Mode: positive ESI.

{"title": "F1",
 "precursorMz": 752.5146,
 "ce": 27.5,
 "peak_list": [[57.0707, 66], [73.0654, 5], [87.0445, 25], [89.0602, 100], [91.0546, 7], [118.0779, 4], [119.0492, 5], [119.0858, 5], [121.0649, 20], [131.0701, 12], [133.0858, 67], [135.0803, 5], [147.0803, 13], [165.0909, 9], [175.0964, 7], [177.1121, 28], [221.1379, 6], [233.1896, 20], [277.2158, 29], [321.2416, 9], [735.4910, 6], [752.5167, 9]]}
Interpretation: [M+NH4]+ of C38H70O13, probably CC(C)(C)CC(C)(C)c1ccc(OCCOCCOCCOCCOCCOCCOCCOCCOCCOCCOCCOCCO)cc1. Estimated probability 0.73.
Candidates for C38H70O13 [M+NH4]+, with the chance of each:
- CC(C)(C)CC(C)(C)c1ccc(OCCOCCOCCOCCOCCOCCOCCOCCOCCOCCOCCOCCO)cc1 0.73
- CCCCCCCCc1ccc(OCCOCCOCCOCCOCCOCCOCCOCCOCCOCCOCCOCCO)cc1 0.04
- something else 0.23
Assigned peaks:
- 57.0707: C4H9+ (*C(C)(C)C)
- 73.0654: C4H9O+
- 87.0445: C4H7O2+
- 89.0602: C4H9O2+ (*CCOCCO)
- 91.0546: C7H7+
- 119.0492: C8H7O+
- 119.0858: C9H11+
- 121.0649: C8H9O+
- 131.0701: C6H11O3+
- 133.0858: C6H13O3+ (*CCOCCOCCO)
- 135.0803: C9H11O+
- 147.0803: C10H11O+
- 165.0909: C10H13O2+
- 175.0964: C8H15O4+
- 177.1121: C8H17O4+ (*CCOCCOCCOCCO)
- 221.1379: C10H21O5+ (*CCOCCOCCOCCOCCO)
- 233.1896: C16H25O+ (*CCOc1ccc(C(C)(C)CC(C)(C)C)cc1)
- 277.2158: C18H29O2+ (*CCOCCOc1ccc(C(C)(C)CC(C)(C)C)cc1)
- 321.2416: C20H33O3+ (*CCOCCOCCOc1ccc(C(C)(C)CC(C)(C)C)cc1)
- 735.4910: C38H71O13+
- 752.5167: C38H74NO13+ precursor

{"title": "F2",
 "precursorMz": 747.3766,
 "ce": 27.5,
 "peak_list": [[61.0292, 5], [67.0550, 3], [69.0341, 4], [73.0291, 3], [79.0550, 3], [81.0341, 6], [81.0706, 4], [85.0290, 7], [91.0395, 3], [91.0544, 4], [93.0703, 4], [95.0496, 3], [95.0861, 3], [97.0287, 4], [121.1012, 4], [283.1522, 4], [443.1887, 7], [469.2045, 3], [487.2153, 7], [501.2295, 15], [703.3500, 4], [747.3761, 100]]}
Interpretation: Likely formula C34H60O16 ([M+Na]+, ion C34H60NaO16+). Estimated probability 0.77.
Assigned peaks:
- 61.0292: C2H5O2+
- 67.0550: C5H7+
- 69.0341: C4H5O+
- 73.0291: C3H5O2+
- 79.0550: C6H7+
- 81.0341: C5H5O+
- 81.0706: C6H9+
- 85.0290: C4H5O2+
- 91.0395: C3H7O3+
- 91.0544: C7H7+
- 93.0703: C7H9+
- 95.0496: C6H7O+
- 95.0861: C7H11+
- 97.0287: C5H5O2+
- 121.1012: C9H13+
- 283.1522: C13H24NaO5+
- 443.1887: C19H32NaO10+
- 469.2045: C21H34NaO10+
- 487.2153: C21H36NaO11+
- 501.2295: C22H38NaO11+
- 703.3500: C32H56NaO15+
- 747.3761: C34H60NaO16+ precursor

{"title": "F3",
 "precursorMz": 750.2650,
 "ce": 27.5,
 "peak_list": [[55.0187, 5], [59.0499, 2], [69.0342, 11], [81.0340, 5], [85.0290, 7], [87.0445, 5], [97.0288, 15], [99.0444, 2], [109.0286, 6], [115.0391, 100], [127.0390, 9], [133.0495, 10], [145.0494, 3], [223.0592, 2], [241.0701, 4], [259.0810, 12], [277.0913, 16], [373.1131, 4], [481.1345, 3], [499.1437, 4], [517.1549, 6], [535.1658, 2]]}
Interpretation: Small ions: 127.0390 C6H7O3+, 115.0391 C5H7O3+, 109.0286 C6H5O2+, 97.0288 C5H5O2+, 87.0445 C4H7O2+, 85.0290 C4H5O2+, 69.0342 C4H5O+, 55.0187 C3H3O+. Candidate ion formulas, none certain: C41H40N3O11+ (score 0.12, explains 98%).

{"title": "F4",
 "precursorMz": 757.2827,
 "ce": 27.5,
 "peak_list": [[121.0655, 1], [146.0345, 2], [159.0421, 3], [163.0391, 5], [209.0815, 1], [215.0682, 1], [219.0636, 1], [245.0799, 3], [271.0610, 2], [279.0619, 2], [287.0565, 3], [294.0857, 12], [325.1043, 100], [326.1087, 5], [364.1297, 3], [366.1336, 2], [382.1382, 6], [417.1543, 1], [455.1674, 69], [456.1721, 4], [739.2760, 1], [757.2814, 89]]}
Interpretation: Candidate ion formulas, none certain: C40H46NaO13+ (score 0.20, explains 97%).

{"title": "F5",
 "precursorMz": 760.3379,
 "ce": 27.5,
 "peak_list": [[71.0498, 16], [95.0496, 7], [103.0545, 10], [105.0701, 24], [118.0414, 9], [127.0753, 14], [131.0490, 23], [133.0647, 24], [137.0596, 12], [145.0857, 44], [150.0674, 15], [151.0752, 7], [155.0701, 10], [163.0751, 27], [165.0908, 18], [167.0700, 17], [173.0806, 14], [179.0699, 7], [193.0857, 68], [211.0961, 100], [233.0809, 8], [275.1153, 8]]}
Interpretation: Best ion formula, uncertain: C35H54NO17+. Estimated probability 0.76.
Assigned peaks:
- 71.0498: C4H7O+
- 95.0496: C6H7O+
- 103.0545: C8H7+
- 105.0701: C8H9+
- 127.0753: C7H11O2+
- 131.0490: C9H7O+
- 133.0647: C9H9O+
- 137.0596: C8H9O2+
- 145.0857: C7H13O3+
- 150.0674: C9H10O2+•
- 151.0752: C9H11O2+
- 155.0701: C8H11O3+
- 163.0751: C10H11O2+
- 165.0908: C10H13O2+
- 167.0700: C9H11O3+
- 173.0806: C8H13O4+
- 179.0699: C10H11O3+
- 193.0857: C11H13O3+
- 211.0961: C11H15O4+
- 233.0809: C13H13O4+

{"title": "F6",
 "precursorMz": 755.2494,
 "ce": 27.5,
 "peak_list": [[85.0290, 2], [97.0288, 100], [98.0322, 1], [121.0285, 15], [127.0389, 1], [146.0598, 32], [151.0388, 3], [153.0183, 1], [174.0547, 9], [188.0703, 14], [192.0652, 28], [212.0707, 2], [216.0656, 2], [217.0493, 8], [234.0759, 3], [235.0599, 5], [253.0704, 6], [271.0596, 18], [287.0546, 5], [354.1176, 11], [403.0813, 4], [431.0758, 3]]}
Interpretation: Small ions: 97.0288 C5H5O2+. Candidate ion formulas, none certain: C33H43N2O18+ (score 0.08, explains 100%).

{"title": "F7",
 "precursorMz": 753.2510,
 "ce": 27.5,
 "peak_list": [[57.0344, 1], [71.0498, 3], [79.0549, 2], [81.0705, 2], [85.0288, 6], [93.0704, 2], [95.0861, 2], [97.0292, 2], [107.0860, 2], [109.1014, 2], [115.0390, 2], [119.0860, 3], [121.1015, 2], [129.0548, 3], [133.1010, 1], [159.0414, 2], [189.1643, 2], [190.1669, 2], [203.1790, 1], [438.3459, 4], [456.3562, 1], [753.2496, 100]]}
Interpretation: Small ions: 133.1010 C10H13+, 129.0548 C6H9O3+, 121.1015 C9H13+, 119.0860 C9H11+, 115.0390 C5H7O3+, 109.1014 C8H13+, 107.0860 C8H11+, 97.0292 C5H5O2+, 95.0861 C7H11+, 93.0704 C7H9+, 85.0288 C4H5O2+, 81.0705 C6H9+, 79.0549 C6H7+, 71.0498 C4H7O+.

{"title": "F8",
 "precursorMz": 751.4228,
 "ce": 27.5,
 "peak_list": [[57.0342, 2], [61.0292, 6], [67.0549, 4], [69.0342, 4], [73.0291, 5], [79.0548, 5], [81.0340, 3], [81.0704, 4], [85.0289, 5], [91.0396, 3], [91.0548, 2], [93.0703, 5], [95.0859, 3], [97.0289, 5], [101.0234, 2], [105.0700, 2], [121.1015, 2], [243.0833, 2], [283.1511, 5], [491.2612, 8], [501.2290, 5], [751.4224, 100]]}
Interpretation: Small ions: 121.1015 C9H13+, 105.0700 C8H9+, 101.0234 C4H5O3+, 97.0289 C5H5O2+, 95.0859 C7H11+, 93.0703 C7H9+, 91.0548 C7H7+, 91.0396 C3H7O3+, 85.0289 C4H5O2+, 81.0704 C6H9+, 81.0340 C5H5O+, 79.0548 C6H7+, 73.0291 C3H5O2+, 69.0342 C4H5O+, 67.0549 C5H7+, 61.0292 C2H5O2+, 57.0342 C3H5O+. Often a marker: 91.0548 (benzyl or tropylium); isomers are possible. Candidate ion formulas, none certain: C38H64NaO13+ (score 0.25, explains 100%).

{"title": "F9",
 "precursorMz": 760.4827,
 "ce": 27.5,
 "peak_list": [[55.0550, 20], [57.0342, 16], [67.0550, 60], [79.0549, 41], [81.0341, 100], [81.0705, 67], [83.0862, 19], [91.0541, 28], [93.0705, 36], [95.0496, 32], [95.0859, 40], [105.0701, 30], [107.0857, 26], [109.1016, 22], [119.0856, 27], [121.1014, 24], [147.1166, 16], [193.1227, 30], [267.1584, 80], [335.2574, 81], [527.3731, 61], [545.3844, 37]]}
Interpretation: Small ions: 147.1166 C11H15+, 121.1014 C9H13+, 119.0856 C9H11+, 109.1016 C8H13+, 107.0857 C8H11+, 105.0701 C8H9+, 95.0859 C7H11+, 95.0496 C6H7O+, 93.0705 C7H9+, 91.0541 C7H7+, 83.0862 C6H11+, 81.0705 C6H9+, 81.0341 C5H5O+, 79.0549 C6H7+, 67.0550 C5H7+, 57.0342 C3H5O+, 55.0550 C4H7+. Often a marker: 91.0541 (benzyl or tropylium); isomers are possible.

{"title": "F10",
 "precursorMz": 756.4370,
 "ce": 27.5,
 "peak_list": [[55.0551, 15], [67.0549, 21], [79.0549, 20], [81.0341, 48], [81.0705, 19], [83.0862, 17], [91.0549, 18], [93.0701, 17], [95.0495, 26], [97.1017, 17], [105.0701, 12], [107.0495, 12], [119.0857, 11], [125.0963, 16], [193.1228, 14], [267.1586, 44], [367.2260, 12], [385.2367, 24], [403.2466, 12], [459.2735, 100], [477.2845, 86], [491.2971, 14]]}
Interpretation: Small ions: 125.0963 C8H13O+, 119.0857 C9H11+, 107.0495 C7H7O+, 105.0701 C8H9+, 97.1017 C7H13+, 95.0495 C6H7O+, 93.0701 C7H9+, 91.0549 C7H7+, 83.0862 C6H11+, 81.0705 C6H9+, 81.0341 C5H5O+, 79.0549 C6H7+, 67.0549 C5H7+, 55.0551 C4H7+. Often a marker: 91.0549 (benzyl or tropylium); isomers are possible.

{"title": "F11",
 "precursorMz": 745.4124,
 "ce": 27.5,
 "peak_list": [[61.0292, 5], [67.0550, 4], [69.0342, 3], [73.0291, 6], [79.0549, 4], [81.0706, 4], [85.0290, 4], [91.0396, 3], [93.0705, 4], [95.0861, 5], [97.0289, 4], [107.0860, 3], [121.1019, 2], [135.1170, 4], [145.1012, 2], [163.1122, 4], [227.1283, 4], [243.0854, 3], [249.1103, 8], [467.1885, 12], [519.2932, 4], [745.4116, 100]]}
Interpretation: Likely formula C39H62O12 ([M+Na]+, ion C39H62NaO12+). Estimated probability 0.76.
Assigned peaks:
- 61.0292: C2H5O2+
- 67.0550: C5H7+
- 69.0342: C4H5O+
- 73.0291: C3H5O2+
- 79.0549: C6H7+
- 81.0706: C6H9+
- 85.0290: C4H5O2+
- 91.0396: C3H7O3+
- 93.0705: C7H9+
- 95.0861: C7H11+
- 97.0289: C5H5O2+
- 107.0860: C8H11+
- 121.1019: C9H13+
- 135.1170: C10H15+
- 145.1012: C11H13+
- 163.1122: C11H15O+
- 227.1283: C12H19O4+
- 249.1103: C12H18NaO4+
- 467.1885: C21H32NaO10+
- 519.2932: C27H44NaO8+
- 745.4116: C39H62NaO12+ precursor

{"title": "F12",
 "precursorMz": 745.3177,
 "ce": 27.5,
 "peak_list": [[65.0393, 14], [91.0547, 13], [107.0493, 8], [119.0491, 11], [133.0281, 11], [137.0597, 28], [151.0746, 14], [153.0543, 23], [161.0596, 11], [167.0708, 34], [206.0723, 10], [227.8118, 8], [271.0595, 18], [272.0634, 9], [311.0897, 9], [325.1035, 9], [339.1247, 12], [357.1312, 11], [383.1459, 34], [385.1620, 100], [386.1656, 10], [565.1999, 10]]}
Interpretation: Small ions: 107.0493 C7H7O+, 91.0547 C7H7+, 65.0393 C5H5+.

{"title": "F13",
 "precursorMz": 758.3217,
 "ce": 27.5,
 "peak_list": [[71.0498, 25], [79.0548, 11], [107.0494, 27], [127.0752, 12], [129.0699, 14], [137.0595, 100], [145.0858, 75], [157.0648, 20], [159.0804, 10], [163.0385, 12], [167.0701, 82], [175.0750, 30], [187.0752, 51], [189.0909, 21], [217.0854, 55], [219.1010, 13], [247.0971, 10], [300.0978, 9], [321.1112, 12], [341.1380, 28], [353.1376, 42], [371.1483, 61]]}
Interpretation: Best ion formula, uncertain: C35H52NO17+. Estimated probability 0.89.
Assigned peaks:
- 71.0498: C4H7O+
- 79.0548: C6H7+
- 107.0494: C7H7O+
- 127.0752: C7H11O2+
- 129.0699: C10H9+
- 137.0595: C8H9O2+
- 145.0858: C7H13O3+
- 157.0648: C11H9O+
- 159.0804: C11H11O+
- 163.0385: C9H7O3+
- 167.0701: C9H11O3+
- 175.0750: C11H11O2+
- 187.0752: C12H11O2+
- 189.0909: C12H13O2+
- 217.0854: C13H13O3+
- 219.1010: C13H15O3+
- 247.0971: C14H15O4+
- 321.1112: C20H17O4+
- 341.1380: C20H21O5+
- 353.1376: C21H21O5+
- 371.1483: C21H23O6+

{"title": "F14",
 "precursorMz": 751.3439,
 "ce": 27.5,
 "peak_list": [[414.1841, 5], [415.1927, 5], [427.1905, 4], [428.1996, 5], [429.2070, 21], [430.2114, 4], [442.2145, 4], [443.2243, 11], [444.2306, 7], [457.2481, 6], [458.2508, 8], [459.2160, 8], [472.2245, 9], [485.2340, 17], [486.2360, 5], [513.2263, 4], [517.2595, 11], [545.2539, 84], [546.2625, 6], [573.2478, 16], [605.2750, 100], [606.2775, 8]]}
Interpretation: Candidate ion formulas, none certain: C40H51N2O12+ (score 0.14, explains 100%).

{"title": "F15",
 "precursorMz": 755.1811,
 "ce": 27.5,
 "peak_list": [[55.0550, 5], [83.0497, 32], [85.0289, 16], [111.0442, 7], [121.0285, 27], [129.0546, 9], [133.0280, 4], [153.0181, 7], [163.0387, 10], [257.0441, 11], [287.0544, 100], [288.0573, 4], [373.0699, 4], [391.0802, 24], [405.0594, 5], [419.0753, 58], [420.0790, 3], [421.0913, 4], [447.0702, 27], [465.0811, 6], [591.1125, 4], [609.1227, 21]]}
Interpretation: Likely formula C36H34O18 ([M+H]+, ion C36H35O18+). Estimated probability 0.81.
Assigned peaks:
- 55.0550: C4H7+
- 83.0497: C5H7O+
- 85.0289: C4H5O2+
- 111.0442: C6H7O2+
- 121.0285: C7H5O2+
- 129.0546: C6H9O3+
- 133.0280: C8H5O2+
- 153.0181: C7H5O4+
- 163.0387: C9H7O3+
- 257.0441: C14H9O5+
- 287.0544: C15H11O6+
- 391.0802: C22H15O7+
- 405.0594: C22H13O8+
- 419.0753: C23H15O8+
- 421.0913: C23H17O8+
- 447.0702: C24H15O9+
- 465.0811: C24H17O10+
- 609.1227: C30H25O14+

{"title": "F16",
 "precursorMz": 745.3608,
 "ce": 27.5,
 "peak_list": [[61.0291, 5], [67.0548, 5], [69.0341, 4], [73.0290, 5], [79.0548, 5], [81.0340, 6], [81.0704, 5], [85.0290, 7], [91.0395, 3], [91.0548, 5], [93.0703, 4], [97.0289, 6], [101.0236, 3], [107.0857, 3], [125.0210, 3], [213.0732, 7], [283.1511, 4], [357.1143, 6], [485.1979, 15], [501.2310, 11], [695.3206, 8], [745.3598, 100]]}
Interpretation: Small ions: 107.0857 C8H11+, 101.0236 C4H5O3+, 97.0289 C5H5O2+, 93.0703 C7H9+, 91.0548 C7H7+, 91.0395 C3H7O3+, 85.0290 C4H5O2+, 81.0704 C6H9+, 81.0340 C5H5O+, 79.0548 C6H7+, 73.0290 C3H5O2+, 69.0341 C4H5O+, 67.0548 C5H7+, 61.0291 C2H5O2+. Often a marker: 91.0548 (benzyl or tropylium); isomers are possible.

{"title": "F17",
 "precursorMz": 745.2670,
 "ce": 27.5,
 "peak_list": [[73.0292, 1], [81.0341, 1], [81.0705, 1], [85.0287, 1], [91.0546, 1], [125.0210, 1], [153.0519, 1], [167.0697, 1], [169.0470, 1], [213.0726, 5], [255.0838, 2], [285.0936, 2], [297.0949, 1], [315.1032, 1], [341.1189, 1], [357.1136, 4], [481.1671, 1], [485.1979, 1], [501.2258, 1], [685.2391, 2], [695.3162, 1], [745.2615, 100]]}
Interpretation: Small ions: 91.0546 C7H7+, 85.0287 C4H5O2+, 81.0705 C6H9+, 81.0341 C5H5O+, 73.0292 C3H5O2+. Often a marker: 91.0546 (benzyl or tropylium); isomers are possible.

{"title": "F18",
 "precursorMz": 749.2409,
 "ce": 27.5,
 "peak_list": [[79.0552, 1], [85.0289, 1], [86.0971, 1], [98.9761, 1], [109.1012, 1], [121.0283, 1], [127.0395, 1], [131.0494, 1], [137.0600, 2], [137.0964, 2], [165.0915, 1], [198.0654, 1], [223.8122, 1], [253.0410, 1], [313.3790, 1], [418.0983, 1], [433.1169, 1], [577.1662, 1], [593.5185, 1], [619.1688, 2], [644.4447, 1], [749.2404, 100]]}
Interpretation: Small ions: 137.0964 C9H13O+, 127.0395 C6H7O3+, 109.1012 C8H13+, 86.0971 C5H12N+, 85.0289 C4H5O2+. Often a marker: 86.0971 (leucine or isoleucine immonium); isomers are possible. Candidate ion formulas, none certain: C26H47N4O17P2+ (score 0.09, explains 84%).

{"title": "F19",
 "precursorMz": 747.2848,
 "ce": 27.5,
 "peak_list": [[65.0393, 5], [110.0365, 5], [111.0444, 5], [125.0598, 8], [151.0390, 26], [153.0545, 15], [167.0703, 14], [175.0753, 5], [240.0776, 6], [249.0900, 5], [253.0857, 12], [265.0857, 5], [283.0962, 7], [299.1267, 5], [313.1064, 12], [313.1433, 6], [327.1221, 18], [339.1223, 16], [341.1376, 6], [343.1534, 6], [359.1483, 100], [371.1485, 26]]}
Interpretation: Best ion formula, uncertain: C37H47O16+. Estimated probability 0.73.
Candidates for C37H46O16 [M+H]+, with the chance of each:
- COc1cc(C(O)C(CO)Oc2c(OC)cc(C3Oc4c(OC)cc(C=CCO)cc4C3COC3OC(CO)C(O)C(O)C3O)cc2OC)ccc1O 0.20
- something else 0.80
Assigned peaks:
- 65.0393: C5H5+
- 111.0444: C6H7O2+
- 125.0598: C7H9O2+
- 151.0390: C8H7O3+
- 153.0545: C8H9O3+
- 167.0703: C9H11O3+
- 175.0753: C11H11O2+
- 253.0857: C16H13O3+
- 265.0857: C17H13O3+
- 283.0962: C17H15O4+
- 299.1267: C18H19O4+
- 313.1064: C18H17O5+
- 313.1433: C19H21O4+
- 327.1221: C19H19O5+
- 339.1223: C20H19O5+
- 341.1376: C20H21O5+
- 343.1534: C20H23O5+
- 359.1483: C20H23O6+
- 371.1485: C21H23O6+

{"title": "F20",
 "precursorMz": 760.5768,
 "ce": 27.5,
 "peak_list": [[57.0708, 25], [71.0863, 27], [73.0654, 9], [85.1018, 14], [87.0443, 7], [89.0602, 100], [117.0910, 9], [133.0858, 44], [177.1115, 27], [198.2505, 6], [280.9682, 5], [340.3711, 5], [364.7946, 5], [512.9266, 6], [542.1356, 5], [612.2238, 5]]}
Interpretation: [M+NH4]+ of C38H78O13; a weak lead is CCCCCCCCCCCCCCOCCOCCOCCOCCOCCOCCOCCOCCOCCOCCOCCOCCO or something close to it. Estimated probability 0.51.
Candidates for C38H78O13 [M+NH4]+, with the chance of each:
- CCCCCCCCCCCCCCOCCOCCOCCOCCOCCOCCOCCOCCOCCOCCOCCOCCO 0.51
- something else 0.49
Assigned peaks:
- 57.0708: C4H9+
- 71.0863: C5H11+
- 73.0654: C4H9O+
- 85.1018: C6H13+
- 87.0443: C4H7O2+
- 89.0602: C4H9O2+
- 117.0910: C6H13O2+
- 133.0858: C6H13O3+
- 177.1115: C8H17O4+

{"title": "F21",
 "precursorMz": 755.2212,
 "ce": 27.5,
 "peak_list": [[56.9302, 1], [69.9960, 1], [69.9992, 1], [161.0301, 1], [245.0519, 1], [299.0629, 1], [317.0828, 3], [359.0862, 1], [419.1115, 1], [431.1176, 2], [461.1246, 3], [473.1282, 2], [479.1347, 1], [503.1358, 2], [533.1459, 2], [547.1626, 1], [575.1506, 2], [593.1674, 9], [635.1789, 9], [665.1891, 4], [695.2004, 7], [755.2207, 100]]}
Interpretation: Mass differences fit C2H4O2 to 695.2004, C6H10O5 to 593.1674, C12H20O10 to 431.1176.

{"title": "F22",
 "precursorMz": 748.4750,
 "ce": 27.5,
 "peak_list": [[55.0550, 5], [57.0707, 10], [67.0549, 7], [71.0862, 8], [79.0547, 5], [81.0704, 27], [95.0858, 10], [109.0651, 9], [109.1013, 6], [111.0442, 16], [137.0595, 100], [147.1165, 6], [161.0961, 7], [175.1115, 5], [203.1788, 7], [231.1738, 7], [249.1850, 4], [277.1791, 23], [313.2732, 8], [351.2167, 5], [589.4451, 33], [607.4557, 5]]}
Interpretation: Best ion formula, uncertain: C38H71NO11P+. Estimated probability 0.52.
Assigned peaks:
- 55.0550: C4H7+
- 57.0707: C4H9+
- 67.0549: C5H7+
- 71.0862: C5H11+
- 79.0547: C6H7+
- 81.0704: C6H9+
- 95.0858: C7H11+
- 109.0651: C7H9O+
- 109.1013: C8H13+
- 111.0442: C6H7O2+
- 137.0595: C8H9O2+
- 147.1165: C11H15+
- 161.0961: C11H13O+
- 175.1115: C12H15O+
- 203.1788: C15H23+
- 231.1738: C16H23O+
- 249.1850: C16H25O2+
- 277.1791: C17H25O3+
- 313.2732: C19H37O3+
- 351.2167: C20H31O5+
- 589.4451: C36H61O6+
- 607.4557: C36H63O7+

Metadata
Source given for the study: Clematis chinensis
Acquired on: Q Exactive
Dataset: Reference metabolome of Clematis chinensis, several tissues, redundant spectra removed
